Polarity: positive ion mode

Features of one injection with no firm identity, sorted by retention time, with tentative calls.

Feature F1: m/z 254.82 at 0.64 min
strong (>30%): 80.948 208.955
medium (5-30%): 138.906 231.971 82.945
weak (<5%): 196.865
Reads as inorganic or metal-containing ion.

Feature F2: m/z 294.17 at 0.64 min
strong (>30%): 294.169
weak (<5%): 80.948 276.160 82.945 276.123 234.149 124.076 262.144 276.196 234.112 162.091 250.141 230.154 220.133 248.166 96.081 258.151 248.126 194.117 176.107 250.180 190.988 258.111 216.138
Fragments with one fitting formula: 124.076 C7H10NO+, 96.081 C6H10N+. Formula: undetermined. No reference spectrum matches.

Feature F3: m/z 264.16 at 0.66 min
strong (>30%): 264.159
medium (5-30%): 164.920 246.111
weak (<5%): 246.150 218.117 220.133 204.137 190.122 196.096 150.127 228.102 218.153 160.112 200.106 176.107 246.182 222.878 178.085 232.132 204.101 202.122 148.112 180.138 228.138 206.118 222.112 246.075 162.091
Fragments with one fitting formula: 160.112 C11H14N+, 150.127 C10H16N+, 148.112 C10H14N+. Formula: undetermined. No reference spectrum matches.

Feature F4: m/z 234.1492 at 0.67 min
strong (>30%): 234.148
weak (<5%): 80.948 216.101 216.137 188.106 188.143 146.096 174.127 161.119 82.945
Fragments with one fitting formula: 174.127 C12H16N+, 146.096 C10H12N+. Formula: undetermined. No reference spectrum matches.

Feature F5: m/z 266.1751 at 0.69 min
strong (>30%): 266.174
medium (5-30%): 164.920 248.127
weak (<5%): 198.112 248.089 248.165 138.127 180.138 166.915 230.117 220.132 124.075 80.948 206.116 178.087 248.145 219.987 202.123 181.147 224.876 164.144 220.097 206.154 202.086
Fragments with one fitting formula: 164.144 C11H18N+, 138.127 C9H16N+, 124.075 C7H10NO+. Formula: undetermined. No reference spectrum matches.

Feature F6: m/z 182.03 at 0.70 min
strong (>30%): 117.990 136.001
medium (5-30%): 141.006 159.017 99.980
Formula: undetermined. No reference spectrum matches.

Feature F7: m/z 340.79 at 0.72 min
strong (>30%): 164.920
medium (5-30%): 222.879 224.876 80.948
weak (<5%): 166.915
Reads as inorganic or metal-containing ion.

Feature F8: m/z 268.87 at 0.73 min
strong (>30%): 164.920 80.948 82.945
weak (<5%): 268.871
Reads as inorganic or metal-containing ion.

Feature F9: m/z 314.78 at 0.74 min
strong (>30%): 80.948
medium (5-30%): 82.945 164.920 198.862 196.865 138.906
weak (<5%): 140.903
Reads as inorganic or metal-containing ion.

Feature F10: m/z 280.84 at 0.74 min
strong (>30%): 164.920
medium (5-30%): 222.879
Reads as inorganic or metal-containing ion.

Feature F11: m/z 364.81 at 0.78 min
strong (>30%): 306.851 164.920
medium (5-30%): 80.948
Reads as inorganic or metal-containing ion.

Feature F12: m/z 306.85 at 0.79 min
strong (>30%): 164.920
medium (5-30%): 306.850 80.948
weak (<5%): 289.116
Reads as inorganic or metal-containing ion.

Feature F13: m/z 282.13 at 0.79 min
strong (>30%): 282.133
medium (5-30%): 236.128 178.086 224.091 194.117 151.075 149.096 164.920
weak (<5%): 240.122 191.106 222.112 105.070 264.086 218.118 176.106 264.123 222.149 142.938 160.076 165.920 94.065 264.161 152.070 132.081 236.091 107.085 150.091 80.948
Fragments with one fitting formula: 105.070 C8H9+, 94.065 C6H8N+. Formula: undetermined. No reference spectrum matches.

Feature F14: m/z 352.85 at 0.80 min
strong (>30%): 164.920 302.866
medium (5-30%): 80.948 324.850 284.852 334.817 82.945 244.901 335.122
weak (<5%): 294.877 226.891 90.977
Reads as inorganic or metal-containing ion.

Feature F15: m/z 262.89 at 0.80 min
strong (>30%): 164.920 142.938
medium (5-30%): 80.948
Reads as inorganic or metal-containing ion. A better scan would help confirm this.

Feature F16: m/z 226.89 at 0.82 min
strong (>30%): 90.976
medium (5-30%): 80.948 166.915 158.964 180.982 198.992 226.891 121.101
Reads as inorganic or metal-containing ion. A better scan would help confirm this.

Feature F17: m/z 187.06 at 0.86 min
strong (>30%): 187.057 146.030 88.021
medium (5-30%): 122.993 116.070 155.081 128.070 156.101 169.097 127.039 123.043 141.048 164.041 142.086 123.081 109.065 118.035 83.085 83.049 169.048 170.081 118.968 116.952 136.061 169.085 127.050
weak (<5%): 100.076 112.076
Fragments with one fitting formula: 127.050 C5H7N2O2+, 127.039 C6H7O3+, 109.065 C7H9O+, 83.085 C6H11+, 83.049 C5H7O+. Formula: undetermined. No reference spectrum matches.

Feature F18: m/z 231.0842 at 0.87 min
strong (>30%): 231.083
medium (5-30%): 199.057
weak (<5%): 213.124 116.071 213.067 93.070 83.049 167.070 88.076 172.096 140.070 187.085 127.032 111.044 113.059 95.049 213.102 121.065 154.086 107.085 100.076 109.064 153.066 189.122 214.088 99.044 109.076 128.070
Fragments with one fitting formula: 154.086 C8H12NO2+, 140.070 C7H10NO2+, 121.065 C8H9O+, 113.059 C6H9O2+, 95.049 C6H7O+, 93.070 C7H9+, 88.076 C4H10NO+, 83.049 C5H7O+. Formula: undetermined. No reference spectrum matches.

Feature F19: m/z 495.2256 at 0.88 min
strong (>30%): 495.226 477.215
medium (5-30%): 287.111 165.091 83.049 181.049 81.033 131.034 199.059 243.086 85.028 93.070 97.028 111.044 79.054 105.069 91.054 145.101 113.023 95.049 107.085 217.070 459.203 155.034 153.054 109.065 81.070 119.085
Fragments with one fitting formula: 131.034 C5H7O4+, 111.044 C6H7O2+, 97.028 C5H5O2+, 93.070 C7H9+, 85.028 C4H5O2+, 83.049 C5H7O+, 81.033 C5H5O+, 79.054 C6H7+. Formula: undetermined. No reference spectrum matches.
